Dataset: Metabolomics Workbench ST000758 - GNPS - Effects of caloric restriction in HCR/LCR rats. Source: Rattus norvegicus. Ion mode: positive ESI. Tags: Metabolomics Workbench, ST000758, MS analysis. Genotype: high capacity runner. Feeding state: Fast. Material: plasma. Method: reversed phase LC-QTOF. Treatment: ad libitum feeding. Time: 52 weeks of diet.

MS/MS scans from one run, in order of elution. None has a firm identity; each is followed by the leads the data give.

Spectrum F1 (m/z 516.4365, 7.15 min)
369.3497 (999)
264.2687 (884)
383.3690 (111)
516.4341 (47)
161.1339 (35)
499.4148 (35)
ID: Formula candidates: C28H58N3O5+ 0.11.

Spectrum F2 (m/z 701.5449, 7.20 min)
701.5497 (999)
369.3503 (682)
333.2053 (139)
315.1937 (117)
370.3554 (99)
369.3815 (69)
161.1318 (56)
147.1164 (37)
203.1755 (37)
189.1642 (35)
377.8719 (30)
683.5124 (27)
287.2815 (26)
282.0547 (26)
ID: Formula candidates: C42H73N2O6+ 0.22.

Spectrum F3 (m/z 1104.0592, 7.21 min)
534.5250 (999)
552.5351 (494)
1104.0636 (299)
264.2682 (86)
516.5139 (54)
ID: Ion formula probably C70H139N2O6+. Much of the strong signal is not assigned to this ion.

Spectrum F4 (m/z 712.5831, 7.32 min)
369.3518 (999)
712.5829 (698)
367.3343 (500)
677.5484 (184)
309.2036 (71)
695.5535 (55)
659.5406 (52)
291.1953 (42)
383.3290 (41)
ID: Losses from the precursor: H2O + NH3 to 677.5484.

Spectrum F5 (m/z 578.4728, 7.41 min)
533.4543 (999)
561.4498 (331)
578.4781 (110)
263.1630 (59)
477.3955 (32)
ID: Formula candidates: C30H64N3O7+ 0.21. Losses from the precursor: NH3 to 561.4498, CH3NO to 533.4543.

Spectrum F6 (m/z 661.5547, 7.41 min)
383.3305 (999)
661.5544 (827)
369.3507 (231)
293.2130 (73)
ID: Ion formula probably C45H73O3+. Another ion of the same compound would help confirm this. (p = 0.75).
Peak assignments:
  293.2130 C18H29O3+
  369.3507 C27H45+
  383.3305 C27H43O+
  661.5544 C45H73O3+ precursor

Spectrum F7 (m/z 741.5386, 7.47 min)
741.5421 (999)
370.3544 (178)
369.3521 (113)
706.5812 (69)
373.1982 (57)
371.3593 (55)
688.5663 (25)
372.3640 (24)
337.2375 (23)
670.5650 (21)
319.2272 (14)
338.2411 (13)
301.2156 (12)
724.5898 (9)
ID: Ion formula probably C47H74NaO5+. Another ion of the same compound would help confirm this.

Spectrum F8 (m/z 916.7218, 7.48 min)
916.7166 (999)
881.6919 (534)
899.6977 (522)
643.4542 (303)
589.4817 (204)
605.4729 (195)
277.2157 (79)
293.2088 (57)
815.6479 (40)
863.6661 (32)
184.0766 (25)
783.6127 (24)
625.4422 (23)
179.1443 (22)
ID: Losses from the precursor: NH3 to 899.6977, H2O + NH3 to 881.6919.

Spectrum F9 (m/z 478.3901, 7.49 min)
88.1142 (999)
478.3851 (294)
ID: Ion formula probably C29H52NO4+. A better scan would help confirm this. Much of the strong signal is not assigned to this ion.

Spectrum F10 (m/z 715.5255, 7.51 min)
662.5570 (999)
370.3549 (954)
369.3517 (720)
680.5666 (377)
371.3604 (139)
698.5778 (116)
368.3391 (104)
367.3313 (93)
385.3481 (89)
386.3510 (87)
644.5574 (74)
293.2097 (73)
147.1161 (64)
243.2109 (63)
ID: Ion formula probably C45H72NaO5+. Another ion of the same compound would help confirm this.

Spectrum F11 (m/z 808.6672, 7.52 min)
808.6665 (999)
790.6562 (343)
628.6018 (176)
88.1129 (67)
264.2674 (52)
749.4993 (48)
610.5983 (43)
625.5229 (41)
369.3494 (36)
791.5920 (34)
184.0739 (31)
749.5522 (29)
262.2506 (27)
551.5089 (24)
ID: A weak lead: HexCer 42:2;O3, C48H91NO9, [M+H-H2O]+. A better scan would help confirm this. (p = 0.55).
Peak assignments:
  88.1129 C5H14N+
  790.6562 C48H88NO7+
  808.6665 C48H90NO8+ precursor

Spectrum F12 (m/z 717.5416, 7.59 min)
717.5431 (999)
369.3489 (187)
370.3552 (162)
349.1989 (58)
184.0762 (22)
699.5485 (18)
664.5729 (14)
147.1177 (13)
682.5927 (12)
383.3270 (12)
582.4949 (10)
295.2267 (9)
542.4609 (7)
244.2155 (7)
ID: C45H74NaO5+; most likely C45H74O5 as [M+Na]+. No structure assigned. Likely class: Steroids and steroid derivatives. Another ion of the same compound would help confirm this. (p = 0.76).
Peak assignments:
  147.1177 C11H15+
  349.1989 C18H30NaO5+
  717.5431 C45H74NaO5+ precursor

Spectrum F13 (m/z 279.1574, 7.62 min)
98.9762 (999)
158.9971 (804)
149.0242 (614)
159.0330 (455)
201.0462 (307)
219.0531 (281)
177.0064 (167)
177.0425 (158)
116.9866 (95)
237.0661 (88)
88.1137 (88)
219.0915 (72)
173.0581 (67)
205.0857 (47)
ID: Reads as calcium adduct ion (CaC10H27N2O4+). (p = 0.73)

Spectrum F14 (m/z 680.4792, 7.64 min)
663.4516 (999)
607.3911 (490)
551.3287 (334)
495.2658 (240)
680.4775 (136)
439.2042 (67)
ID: The ion is C42H67NO4P+. (p = 0.91).
Peak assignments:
  439.2042 C26H32O4P+
  495.2658 C30H40O4P+
  551.3287 C34H48O4P+
  607.3911 C38H56O4P+
  680.4775 C42H67NO4P+ precursor

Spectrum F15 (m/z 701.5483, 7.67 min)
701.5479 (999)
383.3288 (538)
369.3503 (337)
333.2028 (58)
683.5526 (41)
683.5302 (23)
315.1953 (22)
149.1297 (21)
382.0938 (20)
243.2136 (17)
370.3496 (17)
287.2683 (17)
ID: Ion formula probably C47H73O4+. A better scan would help confirm this.

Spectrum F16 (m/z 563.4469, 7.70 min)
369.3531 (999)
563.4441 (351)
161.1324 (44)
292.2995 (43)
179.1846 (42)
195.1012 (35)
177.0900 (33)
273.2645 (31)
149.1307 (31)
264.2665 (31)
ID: Ion formula probably C38H59O3+. Another ion of the same compound would help confirm this. (p = 0.63).
Peak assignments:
  161.1324 C12H17+
  369.3531 C27H45+
  563.4441 C38H59O3+ precursor

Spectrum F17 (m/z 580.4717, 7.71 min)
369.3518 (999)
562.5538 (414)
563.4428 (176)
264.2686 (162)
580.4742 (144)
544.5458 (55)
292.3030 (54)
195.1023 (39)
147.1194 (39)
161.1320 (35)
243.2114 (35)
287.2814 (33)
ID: Ion formula probably C38H62NO3+. Another ion of the same compound would help confirm this. (p = 0.81).
Peak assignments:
  264.2686 C18H34N+
  369.3518 C27H45+
  580.4742 C38H62NO3+ precursor

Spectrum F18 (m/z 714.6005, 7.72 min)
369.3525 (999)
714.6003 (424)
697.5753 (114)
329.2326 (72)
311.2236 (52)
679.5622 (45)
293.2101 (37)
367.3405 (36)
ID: A weak lead: CE 18:2;O3, C45H76O5, [M+NH4]+. (p = 0.54).
Peak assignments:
  311.2236 C18H31O4+
  329.2326 C18H33O5+
  369.3525 C27H45+
  697.5753 C45H77O5+
  714.6003 C45H80NO5+ precursor

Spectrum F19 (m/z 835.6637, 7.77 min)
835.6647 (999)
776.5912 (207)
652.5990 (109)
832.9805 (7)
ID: Probably SM 42:2;O2, C47H93N2O6P, as [M+Na]+. (p = 0.82).
Peak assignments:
  776.5912 C44H84NNaO6P+
  835.6647 C47H93N2NaO6P+ precursor

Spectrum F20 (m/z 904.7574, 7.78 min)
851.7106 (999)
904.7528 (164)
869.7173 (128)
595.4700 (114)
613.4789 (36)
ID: Ion formula probably C55H102NO8+.
Peak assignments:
  851.7106 C55H95O6+
  904.7528 C55H102NO8+ precursor

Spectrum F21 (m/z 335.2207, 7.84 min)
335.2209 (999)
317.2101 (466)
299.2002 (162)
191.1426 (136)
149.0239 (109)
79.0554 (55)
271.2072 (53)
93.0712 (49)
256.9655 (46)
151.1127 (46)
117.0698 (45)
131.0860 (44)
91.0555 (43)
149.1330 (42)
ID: The ion is C20H31O4+. (p = 1.00).
Peak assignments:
  79.0554 C6H7+
  91.0555 C7H7+
  117.0698 C9H9+
  131.0860 C10H11+
  149.0239 C8H5O3+
  149.1330 C11H17+
  151.1127 C10H15O+
  191.1426 C13H19O+
  271.2072 C19H27O+
  299.2002 C20H27O2+
  335.2209 C20H31O4+ precursor

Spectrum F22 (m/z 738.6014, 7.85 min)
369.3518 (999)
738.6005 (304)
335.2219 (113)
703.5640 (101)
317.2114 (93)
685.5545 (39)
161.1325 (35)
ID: [M+NH4]+ of C47H76O5; a weak lead is CCCCCC(O)C=CC1C(O)CC(=O)C1CC=CCCCC(=O)OC1CCC2(C)C(=CCC3C2CCC2(C)C(C(C)CCCC(C)C)CCC32)C1 or something close to it. (p = 0.51).
Structure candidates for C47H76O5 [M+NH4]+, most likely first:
  CCCCCC(O)C=CC1C(O)CC(=O)C1CC=CCCCC(=O)OC1CCC2(C)C(=CCC3C2CCC2(C)C(C(C)CCCC(C)C)CCC32)C1: 0.30
  other: 0.70
Peak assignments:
  317.2114 C20H29O3+
  335.2219 C20H31O4+
  369.3518 C27H45+
  738.6005 C47H80NO5+ precursor

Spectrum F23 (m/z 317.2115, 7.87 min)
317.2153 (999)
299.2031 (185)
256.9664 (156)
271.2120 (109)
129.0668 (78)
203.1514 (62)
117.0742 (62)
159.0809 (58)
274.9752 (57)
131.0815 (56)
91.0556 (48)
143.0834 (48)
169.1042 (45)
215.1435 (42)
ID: Losses from the precursor: H2O to 299.2031.

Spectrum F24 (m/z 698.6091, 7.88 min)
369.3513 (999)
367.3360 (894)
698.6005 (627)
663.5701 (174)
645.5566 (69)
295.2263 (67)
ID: Formula candidates: C45H80NO4+ 0.47.

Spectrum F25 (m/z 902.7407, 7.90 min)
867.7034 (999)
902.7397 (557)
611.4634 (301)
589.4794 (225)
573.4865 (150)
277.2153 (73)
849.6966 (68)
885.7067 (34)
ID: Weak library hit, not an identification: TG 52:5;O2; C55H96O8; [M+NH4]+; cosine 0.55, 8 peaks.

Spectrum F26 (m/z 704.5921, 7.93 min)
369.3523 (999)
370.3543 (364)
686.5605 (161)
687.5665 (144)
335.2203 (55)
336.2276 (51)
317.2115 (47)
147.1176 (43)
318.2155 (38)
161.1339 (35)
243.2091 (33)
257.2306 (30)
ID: Ion formula probably C47H78NO3+. (p = 0.58).
Peak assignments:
  147.1176 C11H15+
  317.2115 C20H29O3+
  369.3523 C27H45+

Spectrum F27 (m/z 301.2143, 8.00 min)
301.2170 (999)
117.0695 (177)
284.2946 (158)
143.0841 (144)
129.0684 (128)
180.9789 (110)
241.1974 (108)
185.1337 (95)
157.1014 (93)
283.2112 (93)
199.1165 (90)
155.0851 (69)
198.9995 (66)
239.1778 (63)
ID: The ion is C20H29O2+. A better scan would help confirm this.

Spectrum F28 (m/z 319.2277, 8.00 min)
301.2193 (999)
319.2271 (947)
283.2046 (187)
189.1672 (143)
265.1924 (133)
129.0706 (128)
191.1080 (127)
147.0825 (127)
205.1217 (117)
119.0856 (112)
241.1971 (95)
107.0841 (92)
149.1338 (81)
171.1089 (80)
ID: The ion is C20H31O3+. A better scan would help confirm this.

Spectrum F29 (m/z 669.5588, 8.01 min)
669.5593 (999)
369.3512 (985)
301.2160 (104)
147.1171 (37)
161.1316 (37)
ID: [M+H]+ of C47H72O2; a weak lead is CC(C=CC1=C(C)CCCC1(C)C)=CC=CC(C)=CC(=O)OC1CCC2(C)C(=CCC3C2CCC2(C)C(C(C)CCCC(C)C)CCC32)C1 or something close to it. (p = 0.51).
Structure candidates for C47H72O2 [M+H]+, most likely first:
  CC(C=CC1=C(C)CCCC1(C)C)=CC=CC(C)=CC(=O)OC1CCC2(C)C(=CCC3C2CCC2(C)C(C(C)CCCC(C)C)CCC32)C1: 0.21
  CC(C=CC1=C(C)CCCC1(C)C)=CC=CC(C)=CC(=O)OC1CCC2(C)C(=CCC3C4CC(C(C)CCCC(C)C)CC4(C)CCC32)C1: 0.11
  other: 0.68
Peak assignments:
  301.2160 C20H29O2+
  369.3512 C27H45+
  669.5593 C47H73O2+ precursor
